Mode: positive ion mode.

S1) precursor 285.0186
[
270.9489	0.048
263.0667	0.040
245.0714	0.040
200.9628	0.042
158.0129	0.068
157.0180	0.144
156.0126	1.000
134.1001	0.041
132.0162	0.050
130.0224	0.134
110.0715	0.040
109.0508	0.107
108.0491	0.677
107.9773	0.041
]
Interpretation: Best ion formula, uncertain: C10H10ClN4O2S+. Retention time: 173 s.

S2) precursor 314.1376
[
287.1093	0.042
286.1061	0.233 = C16H16NO4+ loss of C2H4
269.0987	0.210
268.0955	1.000 = C16H14NO3+ loss of C2H6O
212.1070	0.062 = C14H14NO+
184.1118	0.024
]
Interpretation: [M+H]+ of C18H19NO4; probably Coumarin 314, CCOC(=O)c1cc2cc3c4c(c2oc1=O)CCCN4CCC3 or a near isomer. Likely class: Coumarins and derivatives. Estimated probability 0.82. Retention time: 309 s.
Chance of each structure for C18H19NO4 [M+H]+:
- Coumarin 314, CCOC(=O)c1cc2cc3c4c(c2oc1=O)CCCN4CCC3 (46%)
- not listed (54%)

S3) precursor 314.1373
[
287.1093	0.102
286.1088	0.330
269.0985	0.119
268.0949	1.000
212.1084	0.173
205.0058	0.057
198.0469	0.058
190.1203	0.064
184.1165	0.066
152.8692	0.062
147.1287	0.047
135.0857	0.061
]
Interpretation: Precursor loses C2H4 to 286.1088, C2H6O to 268.0949. Retention time: 374 s.

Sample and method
Instrument: maXis
Run type: pooled QC
Dataset: Morphotypes of Bacillus subtilis EA-CB0015
Keywords: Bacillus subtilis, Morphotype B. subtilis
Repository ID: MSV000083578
